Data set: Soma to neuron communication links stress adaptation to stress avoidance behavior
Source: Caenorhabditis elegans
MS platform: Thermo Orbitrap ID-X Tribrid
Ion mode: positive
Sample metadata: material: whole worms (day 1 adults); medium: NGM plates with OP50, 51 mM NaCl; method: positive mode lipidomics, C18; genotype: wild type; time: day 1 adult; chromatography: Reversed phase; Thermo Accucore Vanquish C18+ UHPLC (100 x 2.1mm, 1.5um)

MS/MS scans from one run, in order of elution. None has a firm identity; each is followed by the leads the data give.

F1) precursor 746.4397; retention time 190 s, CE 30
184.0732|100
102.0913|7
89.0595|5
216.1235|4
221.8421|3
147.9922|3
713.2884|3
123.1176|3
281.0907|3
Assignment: By mass alone: 102.0913 C5H12NO+, 89.0595 C4H9O2+. Formula: undetermined. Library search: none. The spectrum may be mixed.

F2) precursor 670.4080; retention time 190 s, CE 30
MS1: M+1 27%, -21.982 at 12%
184.0731|100 (C5H15NO4P+)
184.0522|5
375.0921|3
670.4107|3 (C35H61NO9P+ (precursor))
487.2993|3
Assignment: Tentative composition C35H61NO9P+. Estimated probability 0.52.

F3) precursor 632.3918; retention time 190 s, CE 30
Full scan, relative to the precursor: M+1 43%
184.0731|100 (C5H15NO4P+)
184.0522|5
86.0964|4
632.3990|3
293.9132|2
135.0715|2
Assignment: The ion is C32H59NO9P+. Class: Glycerophospholipids. A better scan would help confirm this. Estimated probability 0.91.

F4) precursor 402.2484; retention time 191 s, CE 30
88.1121|100 (C5H14N+)
296.2332|83
283.2621|69 (C18H35O2+)
102.1281|69 (C6H16N+)
123.0803|58 (C8H11O+)
178.9737|55
Assignment: Tentative composition C20H36NO7+. Another ion of the same compound would help confirm this. Estimated probability 0.68. The spectrum may be mixed.

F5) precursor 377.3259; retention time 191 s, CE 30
89.0595|100
57.0699|62 (C4H9+)
133.0856|49
97.0645|43 (C6H9O+)
71.0851|43 (C5H11+)
85.1012|38 (C6H13+)
285.2217|34
99.0438|33 (C5H7O2+)
57.0879|30
168.9553|29
Assignment: C21H45O5+; most likely C21H44O5 as [M+H]+. No structure assigned. Class: Organooxygen compounds. Estimated probability 0.86. The spectrum may be mixed.
Ranked candidates for C21H44O5 [M+H]+: 2-[2-[2-(2-tridecoxyethoxy)ethoxy]ethoxy]ethanol, CCCCCCCCCCCCCOCCOCCOCCOCCO 0.48 | other 0.52

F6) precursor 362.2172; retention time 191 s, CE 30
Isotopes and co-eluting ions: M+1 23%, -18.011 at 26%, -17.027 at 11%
99.0440|100 (C5H7O2+)
97.0647|67 (C6H9O+)
148.1416|43
111.0806|42 (C7H11O+)
Assignment: Tentative composition C17H32NO7+. Estimated probability 0.72.
Ranked candidates for C17H28O7 [M+NH4]+: [6-oxo-6-(2-prop-2-enoyloxyethoxy)hexyl] 6-hydroxyhexanoate, C=CC(=O)OCCOC(=O)CCCCCOC(=O)CCCCCO 0.44 | Monic acid A, CC(=CC(=O)O)CC1OCC(CC2OC2C(C)C(C)O)C(O)C1O 0.05 | other 0.51

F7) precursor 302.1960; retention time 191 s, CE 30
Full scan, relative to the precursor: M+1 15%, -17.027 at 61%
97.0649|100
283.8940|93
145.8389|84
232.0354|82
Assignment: The ion is C15H28NO5+. Much of the strong signal is not assigned to this ion.

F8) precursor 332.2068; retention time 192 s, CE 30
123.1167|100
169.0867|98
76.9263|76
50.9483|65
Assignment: Tentative composition C16H30NO6+. A better scan would help confirm this. The spectrum may be mixed.

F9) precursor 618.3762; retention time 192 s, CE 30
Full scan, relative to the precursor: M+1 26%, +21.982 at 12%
184.0732|100 (C5H15NO4P+)
618.3755|5 (C31H57NO9P+ (precursor))
184.0523|3
86.0964|2
255.8279|2
68.0219|2
174.9305|2
Assignment: Tentative composition C31H57NO9P+.

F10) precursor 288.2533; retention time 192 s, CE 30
106.0861|100 (C4H12NO2+)
270.2796|49
88.0754|31 (C4H10NO+)
288.2521|24 (C16H34NO3+ (precursor))
51.9080|20
252.2688|20
67.9911|16
Assignment: C16H34NO3+; most likely C16H33NO3 as [M+H]+. No structure assigned. A better scan would help confirm this. Estimated probability 0.82. The spectrum may be mixed.
Ranked candidates for C16H33NO3 [M+H]+: Lauryl diethanolamide, CCCCCCCCCCCC(=O)N(CCO)CCO 0.29 | other 0.71

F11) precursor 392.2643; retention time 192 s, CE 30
97.0647|100 (C6H9O+)
149.0235|98 (C8H5O3+)
99.0440|96 (C5H7O2+)
113.0596|81 (C6H9O2+)
93.0819|60
101.0596|60 (C5H9O2+)
186.0219|59
Assignment: Tentative composition C19H38NO7+. Estimated probability 0.51. The spectrum may be mixed.

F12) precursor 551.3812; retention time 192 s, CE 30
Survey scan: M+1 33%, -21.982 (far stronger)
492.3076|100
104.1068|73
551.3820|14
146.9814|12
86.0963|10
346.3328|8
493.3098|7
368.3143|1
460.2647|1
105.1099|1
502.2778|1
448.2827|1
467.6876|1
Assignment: Precursor loses C3H9N to 492.3076. By mass alone: 104.1068 C5H14NO+, 86.0963 C5H12N+. Possible markers: 104.1068 (choline). Tentative formulas, best first: C32H52N2NaO4+, score 0.14. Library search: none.

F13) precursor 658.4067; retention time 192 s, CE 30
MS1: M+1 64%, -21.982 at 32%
184.0732|100 (C5H15NO4P+)
89.0596|6
133.0861|5
86.0961|3
658.4063|3 (C34H61NO9P+ (precursor))
382.6987|1
Assignment: Tentatively the lipid PS O-28:4 (C34H60NO9P, [M+H]+). Estimated probability 0.57.

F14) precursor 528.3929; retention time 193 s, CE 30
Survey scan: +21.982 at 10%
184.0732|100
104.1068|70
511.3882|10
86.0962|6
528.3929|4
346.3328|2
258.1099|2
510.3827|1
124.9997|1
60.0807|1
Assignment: By mass alone: 104.1068 C5H14NO+, 86.0962 C5H12N+. Possible markers: 104.1068 (choline). Formula: undetermined. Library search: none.

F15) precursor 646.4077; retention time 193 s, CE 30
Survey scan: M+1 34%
184.0730|100 (C5H15NO4P+)
646.4091|6 (C33H61NO9P+ (precursor))
104.1070|4 (C5H14NO+)
86.0964|3
529.3995|3
185.0776|2
Assignment: Tentative composition C33H61NO9P+.

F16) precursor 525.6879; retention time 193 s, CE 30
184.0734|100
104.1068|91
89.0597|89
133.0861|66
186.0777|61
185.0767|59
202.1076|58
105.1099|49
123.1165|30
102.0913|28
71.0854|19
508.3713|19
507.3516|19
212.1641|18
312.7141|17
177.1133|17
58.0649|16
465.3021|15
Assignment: By mass alone: 123.1165 C9H15+, 104.1068 C5H14NO+, 102.0913 C5H12NO+, 89.0597 C4H9O2+, 71.0854 C5H11+, 58.0649 C3H8N+. Possible markers: 104.1068 (choline), 89.0597 (polyethylene glycol unit). Formula: undetermined. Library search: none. The spectrum may be mixed.

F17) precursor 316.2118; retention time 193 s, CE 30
74.0599|100 (C3H8NO+)
102.0910|59 (C5H12NO+)
298.2726|58
316.2097|49 (C16H30NO5+ (precursor))
308.1534|35
60.0442|34 (C2H6NO+)
298.3127|34
Assignment: The ion is C16H30NO5+. A better scan would help confirm this. Estimated probability 0.95. The spectrum may be mixed.

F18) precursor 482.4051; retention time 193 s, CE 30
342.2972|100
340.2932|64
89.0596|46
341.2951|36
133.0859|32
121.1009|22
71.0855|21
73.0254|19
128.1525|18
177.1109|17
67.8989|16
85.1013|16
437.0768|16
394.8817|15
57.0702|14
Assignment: The ion is C25H56NO7+. A better scan would help confirm this. The spectrum may be mixed.

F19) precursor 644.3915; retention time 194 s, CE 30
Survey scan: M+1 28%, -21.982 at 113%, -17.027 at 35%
184.0731|100 (C5H15NO4P+)
89.0597|7
133.0856|6
489.0414|5
133.8525|5
609.4049|5
236.1722|4
277.7978|4
Assignment: Tentative composition C33H59NO9P+. Another ion of the same compound would help confirm this. Estimated probability 0.61.

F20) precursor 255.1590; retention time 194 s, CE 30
111.0443|100 (C6H7O2+)
90.0670|72
97.0655|70 (C6H9O+)
52.9716|60
Assignment: Tentative composition C14H23O4+. A better scan would help confirm this. Estimated probability 0.89. The spectrum may be mixed.

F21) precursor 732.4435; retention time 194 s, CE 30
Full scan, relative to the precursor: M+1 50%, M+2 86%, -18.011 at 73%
184.0732|100 (C5H15NO4P+)
549.3558|7 (C35H49O5+)
133.0859|5
124.0606|5 (C3H10NO4+)
Assignment: Tentative composition C37H67NO11P+. Another ion of the same compound would help confirm this. Estimated probability 0.57.

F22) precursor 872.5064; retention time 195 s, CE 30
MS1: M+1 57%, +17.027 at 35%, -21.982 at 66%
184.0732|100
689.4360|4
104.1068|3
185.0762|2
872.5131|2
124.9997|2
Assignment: Tentative composition C46H76NNaO11P+. Another ion of the same compound would help confirm this. Estimated probability 0.77.

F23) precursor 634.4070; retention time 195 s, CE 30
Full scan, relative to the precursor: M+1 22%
184.0732|100 (C5H15NO4P+)
86.0963|3
216.1236|3
108.0163|2
621.2640|2
300.8245|2
123.1172|2
104.0142|2
458.9028|2
Assignment: Probably PS 26:0, C32H62NO10P, as [M+H-H2O]+. Estimated probability 0.78.

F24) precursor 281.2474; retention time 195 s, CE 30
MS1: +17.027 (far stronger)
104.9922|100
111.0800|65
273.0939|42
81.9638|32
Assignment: Tentative composition C18H33O2+. Much of the strong signal is not assigned to this ion.

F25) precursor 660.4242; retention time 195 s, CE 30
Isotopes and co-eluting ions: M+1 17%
184.0732|100 (C5H15NO4P+)
185.0771|4
660.4219|3 (C34H63NO9P+ (precursor))
124.9996|2
86.0963|2
Assignment: Tentatively the lipid PS 28:1 (C34H64NO10P, [M+H-H2O]+). A better scan would help confirm this. Estimated probability 0.66.
